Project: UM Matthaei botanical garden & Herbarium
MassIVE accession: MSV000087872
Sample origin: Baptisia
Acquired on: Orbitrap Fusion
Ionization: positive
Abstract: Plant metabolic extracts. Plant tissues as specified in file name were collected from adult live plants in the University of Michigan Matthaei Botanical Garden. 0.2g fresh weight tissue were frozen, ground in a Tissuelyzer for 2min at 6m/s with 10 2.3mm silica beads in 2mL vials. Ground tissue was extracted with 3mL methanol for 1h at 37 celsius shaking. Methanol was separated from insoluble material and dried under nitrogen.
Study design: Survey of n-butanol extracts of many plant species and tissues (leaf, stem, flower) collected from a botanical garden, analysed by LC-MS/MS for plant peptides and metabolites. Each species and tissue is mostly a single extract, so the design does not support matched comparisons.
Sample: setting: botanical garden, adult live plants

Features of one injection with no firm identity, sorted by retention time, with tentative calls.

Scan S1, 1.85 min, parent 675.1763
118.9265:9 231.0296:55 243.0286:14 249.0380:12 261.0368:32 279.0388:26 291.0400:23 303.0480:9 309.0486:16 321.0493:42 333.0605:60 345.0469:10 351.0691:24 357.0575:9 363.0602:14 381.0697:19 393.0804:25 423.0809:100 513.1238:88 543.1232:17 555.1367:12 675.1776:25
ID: Neutral losses: C6H10O5 to 513.1238, C12H20O10 to 351.0691. Formula: undetermined. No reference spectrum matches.

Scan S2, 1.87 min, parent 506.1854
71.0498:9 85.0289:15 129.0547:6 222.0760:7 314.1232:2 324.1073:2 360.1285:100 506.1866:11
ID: Neutral losses: C6H10O4 to 360.1285. Low-mass fragments fit 129.0547 C6H9O3+, 85.0289 C4H5O2+, 71.0498 C4H7O+. Ranked ion formulas (unconfirmed): C21H32NO13+ (score 0.40, explains 100%). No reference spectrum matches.

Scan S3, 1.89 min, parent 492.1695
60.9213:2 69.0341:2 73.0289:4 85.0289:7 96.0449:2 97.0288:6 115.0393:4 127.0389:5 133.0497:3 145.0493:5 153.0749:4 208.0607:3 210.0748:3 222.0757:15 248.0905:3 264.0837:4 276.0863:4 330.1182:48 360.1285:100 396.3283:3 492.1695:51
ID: Best ion formula, uncertain: C18H31NNaO13+.
Peak assignments: 492.1695 C18H31NNaO13+ precursor; 360.1285 C15H22NO9+ (C3H9NaO4 lost); 330.1182 C14H20NO8+ (C4H11NaO5 lost); 222.0757 C11H12NO4+; 153.0749 C5H13O5+; 145.0493 C6H9O4+; 127.0389 C6H7O3+; 97.0288 C5H5O2+; 85.0289 C4H5O2+; 73.0289 C3H5O2+

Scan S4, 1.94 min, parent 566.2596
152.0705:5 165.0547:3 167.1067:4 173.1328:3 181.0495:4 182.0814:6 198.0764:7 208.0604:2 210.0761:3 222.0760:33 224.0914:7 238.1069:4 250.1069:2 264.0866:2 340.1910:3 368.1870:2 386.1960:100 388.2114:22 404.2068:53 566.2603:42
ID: Likely formula C28H39NO11 ([M+H]+, ion C28H40NO11+).
Peak assignments: 566.2603 C28H40NO11+ precursor; 404.2068 C22H30NO6+ (C6H10O5 lost); 388.2114 C22H30NO5+ (C6H10O6 lost); 386.1960 C22H28NO5+ (C6H12O6 lost); 224.0914 C11H14NO4+; 222.0760 C11H12NO4+; 198.0764 C9H12NO4+; 182.0814 C9H12NO3+; 181.0495 C9H9O4+; 152.0705 C8H10NO2+

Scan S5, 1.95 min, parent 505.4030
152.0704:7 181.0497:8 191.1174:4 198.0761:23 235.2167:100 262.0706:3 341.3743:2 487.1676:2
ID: Low-mass fragments fit 152.0704 C8H10NO2+. Ranked ion formulas (unconfirmed): C27H57N2O4S+ (score 0.18, explains 64%). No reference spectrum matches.

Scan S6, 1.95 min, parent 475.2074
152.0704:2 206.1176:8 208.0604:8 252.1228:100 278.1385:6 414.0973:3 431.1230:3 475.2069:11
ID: Likely formula C24H30N2O8 ([M+H]+, ion C24H31N2O8+).
Peak assignments: 475.2069 C24H31N2O8+ precursor; 278.1385 C15H20NO4+ (C9H11NO4 lost); 252.1228 C13H18NO4+; 208.0604 C10H10NO4+; 206.1176 C12H16NO2+

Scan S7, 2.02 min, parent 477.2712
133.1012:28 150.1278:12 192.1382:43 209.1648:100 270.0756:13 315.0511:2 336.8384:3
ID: Low-mass fragments fit 150.1278 C10H16N+, 133.1012 C10H13+. Ranked ion formulas (unconfirmed): C24H37N4O6+ (score 0.09, explains 74%). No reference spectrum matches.

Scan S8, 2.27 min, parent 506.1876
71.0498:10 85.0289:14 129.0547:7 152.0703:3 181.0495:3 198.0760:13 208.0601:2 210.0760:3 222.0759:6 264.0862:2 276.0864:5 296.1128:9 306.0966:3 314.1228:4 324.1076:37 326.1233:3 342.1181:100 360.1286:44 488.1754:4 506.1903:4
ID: The ion is C21H32NO13+. Class: Carboxylic acids and derivatives. A better scan would help confirm this.
Peak assignments: 506.1903 C21H32NO13+ precursor; 488.1754 C21H30NO12+ (H2O lost); 360.1286 C15H22NO9+ (C6H10O4 lost); 342.1181 C15H20NO8+ (C6H12O5 lost); 324.1076 C15H18NO7+ (C6H14O6 lost); 314.1228 C14H20NO7+ (C7H12O6 lost); 296.1128 C14H18NO6+; 276.0864 C14H14NO5+; 222.0759 C11H12NO4+; 198.0760 C9H12NO4+; 129.0547 C6H9O3+; 85.0289 C4H5O2+; 71.0498 C4H7O+

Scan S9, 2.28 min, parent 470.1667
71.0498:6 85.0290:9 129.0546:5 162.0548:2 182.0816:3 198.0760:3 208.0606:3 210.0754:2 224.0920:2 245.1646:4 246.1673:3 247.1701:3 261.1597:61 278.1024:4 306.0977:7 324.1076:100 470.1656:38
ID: Likely formula C21H27NO11 ([M+H]+, ion C21H28NO11+).
Peak assignments: 470.1656 C21H28NO11+ precursor; 324.1076 C15H18NO7+ (C6H10O4 lost); 306.0977 C15H16NO6+ (C6H12O5 lost); 129.0546 C6H9O3+; 85.0290 C4H5O2+; 71.0498 C4H7O+

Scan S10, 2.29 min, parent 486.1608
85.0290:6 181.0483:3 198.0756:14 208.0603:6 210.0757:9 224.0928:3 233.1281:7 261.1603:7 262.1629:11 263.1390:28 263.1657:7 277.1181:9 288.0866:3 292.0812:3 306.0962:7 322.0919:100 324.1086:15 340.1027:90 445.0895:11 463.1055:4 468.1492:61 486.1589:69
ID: Best ion formula, uncertain: C21H28NO12+.
Peak assignments: 486.1589 C21H28NO12+ precursor; 468.1492 C21H26NO11+ (H2O lost); 340.1027 C15H18NO8+ (C6H10O4 lost); 324.1086 C15H18NO7+ (C6H10O5 lost); 322.0919 C15H16NO7+ (C6H12O5 lost); 306.0962 C15H16NO6+ (C6H12O6 lost); 210.0757 C10H12NO4+; 208.0603 C10H10NO4+; 198.0756 C9H12NO4+; 85.0290 C4H5O2+

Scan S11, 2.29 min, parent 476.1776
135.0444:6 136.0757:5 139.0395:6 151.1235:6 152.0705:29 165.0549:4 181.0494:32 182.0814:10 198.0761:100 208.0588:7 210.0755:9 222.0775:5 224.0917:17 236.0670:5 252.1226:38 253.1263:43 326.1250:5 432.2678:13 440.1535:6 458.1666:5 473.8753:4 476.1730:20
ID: Low-mass fragments fit 152.0705 C8H10NO2+, 151.1235 C9H15N2+, 139.0395 C7H7O3+. Ranked ion formulas (unconfirmed): C21H26N5O8+ (score 0.41, explains 92%). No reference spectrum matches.

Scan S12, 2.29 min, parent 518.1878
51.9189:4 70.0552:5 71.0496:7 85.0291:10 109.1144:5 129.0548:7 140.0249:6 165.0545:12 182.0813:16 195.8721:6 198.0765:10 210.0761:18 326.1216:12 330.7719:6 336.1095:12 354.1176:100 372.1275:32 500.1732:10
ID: Low-mass fragments fit 129.0548 C6H9O3+, 71.0496 C4H7O+. Formula: undetermined. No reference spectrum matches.

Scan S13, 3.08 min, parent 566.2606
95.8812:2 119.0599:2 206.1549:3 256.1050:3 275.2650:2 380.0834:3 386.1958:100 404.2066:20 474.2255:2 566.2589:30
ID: Best ion formula, uncertain: C28H40NO11+.
Peak assignments: 566.2589 C28H40NO11+ precursor; 404.2066 C22H30NO6+ (C6H10O5 lost); 386.1958 C22H28NO5+ (C6H12O6 lost)

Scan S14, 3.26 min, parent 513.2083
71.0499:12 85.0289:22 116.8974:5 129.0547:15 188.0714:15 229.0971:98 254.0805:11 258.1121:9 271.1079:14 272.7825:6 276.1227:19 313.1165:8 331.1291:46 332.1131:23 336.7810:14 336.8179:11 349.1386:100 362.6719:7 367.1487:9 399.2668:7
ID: Best ion formula, uncertain: C23H33N2O11+.
Peak assignments: 349.1386 C17H21N2O6+ (C6H12O5 lost); 332.1131 C17H18NO6+ (C6H15NO5 lost); 331.1291 C17H19N2O5+ (C6H14O6 lost); 276.1227 C15H18NO4+; 271.1079 C15H15N2O3+; 258.1121 C15H16NO3+; 254.0805 C15H12NO3+; 229.0971 C13H13N2O2+; 188.0714 C11H10NO2+; 129.0547 C6H9O3+; 85.0289 C4H5O2+; 71.0499 C4H7O+

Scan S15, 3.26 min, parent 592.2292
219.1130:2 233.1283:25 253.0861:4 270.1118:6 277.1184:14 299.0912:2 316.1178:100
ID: Ranked ion formulas (unconfirmed): C31H34N3O9+ (score 0.19, explains 88%). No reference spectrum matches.

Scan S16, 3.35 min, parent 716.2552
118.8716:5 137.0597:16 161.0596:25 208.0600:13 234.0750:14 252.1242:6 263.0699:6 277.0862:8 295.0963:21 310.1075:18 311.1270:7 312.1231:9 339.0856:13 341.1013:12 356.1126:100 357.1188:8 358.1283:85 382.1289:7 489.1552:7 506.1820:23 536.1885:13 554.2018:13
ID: Best ion formula, uncertain: C35H42NO15+.
Peak assignments: 554.2018 C29H32NO10+ (C6H10O5 lost); 536.1885 C26H32O12+•; 506.1820 C28H28NO8+; 489.1552 C28H25O8+; 382.1289 C21H20NO6+; 358.1283 C19H20NO6+; 356.1126 C19H18NO6+; 341.1013 C19H17O6+; 339.0856 C19H15O6+; 312.1231 C18H18NO4+; 311.1270 C19H19O4+; 310.1075 C18H16NO4+; 295.0963 C18H15O4+; 277.0862 C18H13O3+; 263.0699 C17H11O3+; 208.0600 C10H10NO4+; 161.0596 C10H9O2+; 137.0597 C8H9O2+

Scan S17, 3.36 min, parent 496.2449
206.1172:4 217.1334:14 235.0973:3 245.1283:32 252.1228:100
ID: Ranked ion formulas (unconfirmed): C23H40NNaO7P+ (score 0.34, explains 97%). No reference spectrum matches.

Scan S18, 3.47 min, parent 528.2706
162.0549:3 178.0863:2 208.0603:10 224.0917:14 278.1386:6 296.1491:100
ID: Ranked ion formulas (unconfirmed): C28H38N3O7+ (score 0.59, explains 95%). If right, neutral C28H37N3O7, [M+H]+. Under C28H38N3O7+: fragment formulas: 296.1491 C15H22NO5+, 278.1386 C15H20NO4+, 224.0917 C11H14NO4+, 208.0603 C10H10NO4+. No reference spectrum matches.

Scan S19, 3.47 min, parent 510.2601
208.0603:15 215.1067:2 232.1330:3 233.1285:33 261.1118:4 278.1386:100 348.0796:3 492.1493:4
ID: Best ion formula, uncertain: C28H36N3O6+.
Peak assignments: 278.1386 C15H20NO4+; 261.1118 C15H17O4+; 233.1285 C13H17N2O2+; 208.0603 C10H10NO4+

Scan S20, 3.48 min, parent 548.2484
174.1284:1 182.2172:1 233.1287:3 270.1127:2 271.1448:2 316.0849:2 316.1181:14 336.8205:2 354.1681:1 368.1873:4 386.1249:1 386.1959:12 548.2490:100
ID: Neutral losses: C6H10O5 to 386.1959. Low-mass fragments fit 174.1284 C12H16N+. Formula: undetermined. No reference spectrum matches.

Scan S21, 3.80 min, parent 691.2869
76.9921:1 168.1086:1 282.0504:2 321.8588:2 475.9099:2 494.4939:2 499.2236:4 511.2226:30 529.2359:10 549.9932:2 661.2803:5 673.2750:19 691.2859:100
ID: Neutral losses: H2O to 673.2750, C6H10O5 to 529.2359, C6H12O6 to 511.2226. Formula: undetermined. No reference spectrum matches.

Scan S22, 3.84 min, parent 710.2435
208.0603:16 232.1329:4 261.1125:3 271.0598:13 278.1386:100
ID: Ranked ion formulas (unconfirmed): C36H40NO14+ (score 0.40, explains 100%). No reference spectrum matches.
